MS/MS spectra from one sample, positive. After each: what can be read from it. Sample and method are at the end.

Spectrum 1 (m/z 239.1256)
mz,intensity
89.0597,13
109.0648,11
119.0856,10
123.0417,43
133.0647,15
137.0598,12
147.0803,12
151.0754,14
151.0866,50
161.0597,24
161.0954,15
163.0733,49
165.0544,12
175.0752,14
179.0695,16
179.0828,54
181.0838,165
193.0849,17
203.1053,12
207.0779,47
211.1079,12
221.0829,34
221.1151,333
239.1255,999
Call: Losses from the precursor: H2O to 221.1151. Main product ions: 221.1151 C11H18NaO3+, 181.0838 C8H14NaO3+, 163.0733 C8H12NaO2+, 161.0954 C11H13O+, 133.0647 C9H9O+, 123.0417 C5H8NaO2+. Tentative composition C11H20NaO4+. Estimated probability 0.59. Observed at 201 s.

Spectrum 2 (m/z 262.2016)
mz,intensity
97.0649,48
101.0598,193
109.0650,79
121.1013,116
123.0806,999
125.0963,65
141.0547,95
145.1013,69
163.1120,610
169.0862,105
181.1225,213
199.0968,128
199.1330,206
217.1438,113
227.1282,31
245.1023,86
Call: Losses from the precursor: C2H7N to 217.1438. Peaks explained: 181.1225 C11H17O2+, 163.1120 C11H15O+. Tentative composition C13H28NO4+. Estimated probability 0.81. Observed at 201 s.

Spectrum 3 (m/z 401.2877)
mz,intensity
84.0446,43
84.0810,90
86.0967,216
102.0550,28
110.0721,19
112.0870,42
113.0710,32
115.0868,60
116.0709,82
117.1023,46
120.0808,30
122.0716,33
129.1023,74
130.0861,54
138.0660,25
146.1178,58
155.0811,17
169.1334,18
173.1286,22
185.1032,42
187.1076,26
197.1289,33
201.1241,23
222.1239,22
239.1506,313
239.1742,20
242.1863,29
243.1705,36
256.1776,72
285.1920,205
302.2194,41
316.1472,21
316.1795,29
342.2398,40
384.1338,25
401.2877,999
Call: Ranked ion formulas (unconfirmed): C18H37N6O4+ (100% of fragment height). Top candidate: [M+H]+ of C18H36N6O4. Assuming C18H37N6O4+: main product ions: 285.1920 C13H25N4O3+, 239.1506 C11H19N4O2+, 86.0967 C5H12N+. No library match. Observed at 202 s.

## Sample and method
Organism or sample type: Pseudo-nitzschia cuspidata
Instrument: Q Exactive
Study design: Cultures of the diatom Pseudo-nitzschia cuspidata treated with jasmonic acid were analysed by LC-MS on a Q Exactive, alongside domoic acid and related standards, blanks and QC runs.
Method: Q Exactive
Treatment: jasmonic acid
Dataset: 220420 PcuspJA EnvMetabOrbi
MassIVE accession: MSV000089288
